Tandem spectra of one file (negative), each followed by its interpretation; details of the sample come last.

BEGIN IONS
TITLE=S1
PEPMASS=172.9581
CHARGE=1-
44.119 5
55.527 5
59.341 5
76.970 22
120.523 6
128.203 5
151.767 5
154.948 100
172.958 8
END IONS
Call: Ion formula probably C2H5O5S2-. A better scan would help confirm this. (p = 0.88). It comes off at 798 s. Collision energy 77.
Assigned peaks: 76.970 CHO2S- (CH4O3S lost) | 154.948 C2H3O4S2- (H2O lost) | 172.958 C2H5O5S2- precursor

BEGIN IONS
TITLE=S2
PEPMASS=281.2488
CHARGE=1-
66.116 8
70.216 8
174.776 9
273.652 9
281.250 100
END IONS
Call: Composition C18H33O2-; not identified further. A better scan would help confirm this. It comes off at 798 s. Collision energy 77.

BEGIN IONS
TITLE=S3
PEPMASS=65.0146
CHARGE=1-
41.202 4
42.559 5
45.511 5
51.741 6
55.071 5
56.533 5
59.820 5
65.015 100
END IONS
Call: Composition C3HN2-; not identified further. Another ion of the same compound would help confirm this. It comes off at 798 s. Collision energy 77.

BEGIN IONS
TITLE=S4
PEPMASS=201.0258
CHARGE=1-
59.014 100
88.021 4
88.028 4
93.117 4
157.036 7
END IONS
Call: Tentative formulas, best first: C5H13O4S2- 0.11. It comes off at 798 s. Collision energy 77.

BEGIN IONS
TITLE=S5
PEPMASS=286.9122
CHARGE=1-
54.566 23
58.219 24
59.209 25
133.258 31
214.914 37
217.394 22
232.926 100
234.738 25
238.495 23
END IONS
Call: Likely inorganic or metal-containing ion. A better scan would help confirm this. (p = 0.78). It comes off at 798 s. Collision energy 77.

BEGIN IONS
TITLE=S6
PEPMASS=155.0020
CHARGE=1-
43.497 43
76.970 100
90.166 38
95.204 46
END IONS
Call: Composition C3H7O5S-; not identified further. A better scan would help confirm this. It comes off at 799 s. Collision energy 77.

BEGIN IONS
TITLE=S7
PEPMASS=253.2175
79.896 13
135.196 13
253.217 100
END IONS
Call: Composition C16H29O2-; not identified further. A better scan would help confirm this. It comes off at 799 s. Collision energy 77.

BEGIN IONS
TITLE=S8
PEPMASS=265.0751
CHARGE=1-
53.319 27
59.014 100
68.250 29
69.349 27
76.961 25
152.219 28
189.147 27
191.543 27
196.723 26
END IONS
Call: Ion formula probably C10H17O6S-. A better scan would help confirm this. Much of the strong signal is not assigned to this ion. It comes off at 800 s. Collision energy 77.

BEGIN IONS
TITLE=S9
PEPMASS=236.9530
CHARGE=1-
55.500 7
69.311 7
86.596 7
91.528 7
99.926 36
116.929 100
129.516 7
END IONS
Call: Likely inorganic or metal-containing ion. A better scan would help confirm this. (p = 0.78). It comes off at 801 s. Collision energy 77.

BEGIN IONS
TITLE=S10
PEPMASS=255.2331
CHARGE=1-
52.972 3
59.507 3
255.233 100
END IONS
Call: Ion formula probably C16H31O2-. A better scan would help confirm this. It comes off at 801 s. Collision energy 77.

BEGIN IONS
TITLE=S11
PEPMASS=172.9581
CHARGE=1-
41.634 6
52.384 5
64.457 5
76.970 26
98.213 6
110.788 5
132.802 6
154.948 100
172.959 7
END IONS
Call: Ion formula probably C2H5O5S2-. A better scan would help confirm this. (p = 0.88). It comes off at 801 s. Collision energy 77.
Assigned peaks: 76.970 CHO2S- (CH4O3S lost) | 154.948 C2H3O4S2- (H2O lost) | 172.959 C2H5O5S2- precursor

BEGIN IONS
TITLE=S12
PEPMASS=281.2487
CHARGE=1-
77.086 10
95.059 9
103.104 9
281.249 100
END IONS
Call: Composition C18H33O2-; not identified further. It comes off at 801 s. Collision energy 77.

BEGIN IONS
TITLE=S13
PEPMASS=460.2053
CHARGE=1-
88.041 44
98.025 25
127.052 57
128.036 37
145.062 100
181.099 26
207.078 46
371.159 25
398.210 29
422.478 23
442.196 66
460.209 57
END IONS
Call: Mass differences fit H2O to 442.196. It comes off at 802 s. Collision energy 77.

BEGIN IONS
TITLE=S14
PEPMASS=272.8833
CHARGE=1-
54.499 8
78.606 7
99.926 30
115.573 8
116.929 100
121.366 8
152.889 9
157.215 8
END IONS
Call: Likely inorganic or metal-containing ion. A better scan would help confirm this. (p = 0.78). It comes off at 802 s. Collision energy 77.

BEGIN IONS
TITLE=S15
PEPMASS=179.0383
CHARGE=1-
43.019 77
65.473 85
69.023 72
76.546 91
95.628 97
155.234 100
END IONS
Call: Ion formula probably C6H11O4S-. A better scan would help confirm this. Much of the strong signal is not assigned to this ion. It comes off at 802 s. Collision energy 77.

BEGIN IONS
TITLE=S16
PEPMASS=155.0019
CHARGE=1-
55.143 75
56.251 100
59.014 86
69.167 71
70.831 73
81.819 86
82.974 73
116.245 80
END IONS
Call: Composition C3H7O5S-; not identified further. A better scan would help confirm this. Much of the strong signal is not assigned to this ion. It comes off at 803 s. Collision energy 77.

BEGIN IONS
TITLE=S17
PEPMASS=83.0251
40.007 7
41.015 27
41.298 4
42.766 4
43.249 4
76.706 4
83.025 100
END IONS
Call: Likely formula C3H4N2O ([M-H]-, ion C3H3N2O-). (p = 0.98). It comes off at 803 s. Collision energy 77.
Ranked candidates for C3H4N2O [M-H]-: 0.45 N-cyanoacetamide, CC(=O)NC#N | 0.55 other

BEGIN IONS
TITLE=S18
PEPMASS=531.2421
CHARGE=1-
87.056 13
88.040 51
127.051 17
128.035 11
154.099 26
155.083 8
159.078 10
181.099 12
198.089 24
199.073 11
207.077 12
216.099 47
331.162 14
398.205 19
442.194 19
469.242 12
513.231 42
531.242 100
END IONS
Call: Tentatively CC(N)C(=O)NC(CCC(=O)NC(CCCC(N)C(=O)O)C(=O)NC(C)C(=O)NC(C)C(=O)O)C(=O)O or a related isomer (C21H36N6O10, [M-H]-). Class: Carboxylic acids and derivatives. (p = 0.51). It comes off at 803 s. Collision energy 77.
Assigned peaks: 87.056 C3H7N2O- | 88.040 C3H6NO2- | 127.051 C5H7N2O2- | 128.035 C5H6NO3- | 154.099 C7H12N3O- | 155.083 C7H11N2O2- | 159.078 C6H11N2O3- | 181.099 C9H13N2O2- | 198.089 C8H12N3O3- | 199.073 C8H11N2O4- | 207.077 C10H11N2O3- | 216.099 C8H14N3O4- | 398.205 C17H28N5O6- | 442.194 C18H28N5O8- (C3H7NO2 lost) | 469.242 C20H33N6O7- (CH2O3 lost) | 513.231 C21H33N6O9- (H2O lost) | 531.242 C21H35N6O10- precursor
Ranked candidates for C21H36N6O10 [M-H]-: 0.26 CC(N)C(=O)NC(CCC(=O)NC(CCCC(N)C(=O)O)C(=O)NC(C)C(=O)NC(C)C(=O)O)C(=O)O | 0.74 other

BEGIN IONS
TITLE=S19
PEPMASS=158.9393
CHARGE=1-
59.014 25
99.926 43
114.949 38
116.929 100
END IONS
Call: Likely inorganic or metal-containing ion. (p = 0.80). It comes off at 803 s. Collision energy 77.

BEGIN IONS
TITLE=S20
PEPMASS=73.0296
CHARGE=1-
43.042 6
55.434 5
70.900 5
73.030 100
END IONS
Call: Composition C3H5O2-; not identified further. A better scan would help confirm this. It comes off at 804 s. Collision energy 77.

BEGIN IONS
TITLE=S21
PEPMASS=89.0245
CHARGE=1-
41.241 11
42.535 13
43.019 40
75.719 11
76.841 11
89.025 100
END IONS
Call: Composition C3H5O3-; not identified further. A better scan would help confirm this. It comes off at 804 s. Collision energy 77.

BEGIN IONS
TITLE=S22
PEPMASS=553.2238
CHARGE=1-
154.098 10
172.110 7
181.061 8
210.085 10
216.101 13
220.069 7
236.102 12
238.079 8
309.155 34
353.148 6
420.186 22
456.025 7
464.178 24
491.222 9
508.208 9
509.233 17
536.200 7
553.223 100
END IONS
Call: Likely formula C21H36N6O10 ([M+Na-2H]-, ion C21H34N6NaO10-). Another ion of the same compound would help confirm this. (p = 0.84). It comes off at 804 s. Collision energy 77.
Assigned peaks: 154.098 C7H12N3O- | 181.061 C8H9N2O3- | 216.101 C11H15NNaO2- | 220.069 C5H10N5O5- | 236.102 C9H15N3NaO3- | 509.233 C20H34N6NaO8- (CO2 lost) | 536.200 C21H31N5NaO10- (NH3 lost) | 553.223 C21H34N6NaO10- precursor

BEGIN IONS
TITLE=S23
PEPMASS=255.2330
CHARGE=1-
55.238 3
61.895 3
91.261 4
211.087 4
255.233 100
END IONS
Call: Ion formula probably C16H31O2-. A better scan would help confirm this. It comes off at 805 s. Collision energy 77.

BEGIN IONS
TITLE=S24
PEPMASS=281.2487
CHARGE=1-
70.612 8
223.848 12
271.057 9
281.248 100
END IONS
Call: Composition C18H33O2-; not identified further. A better scan would help confirm this. It comes off at 805 s. Collision energy 77.

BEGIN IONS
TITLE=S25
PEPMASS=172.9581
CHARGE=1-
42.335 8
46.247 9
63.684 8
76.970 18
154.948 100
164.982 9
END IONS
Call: Ion formula probably C2H5O5S2-. A better scan would help confirm this. (p = 0.87). It comes off at 805 s. Collision energy 77.
Assigned peaks: 76.970 CHO2S- (CH4O3S lost) | 154.948 C2H3O4S2- (H2O lost)

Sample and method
Organism or sample type: Escherichia coli
Instrument: Thermo Orbitrap Exploris 240
Dose: 4x MIC
Strain: clinical isolate
Time: 4 h
Material: bacterial cell pellet
Dataset: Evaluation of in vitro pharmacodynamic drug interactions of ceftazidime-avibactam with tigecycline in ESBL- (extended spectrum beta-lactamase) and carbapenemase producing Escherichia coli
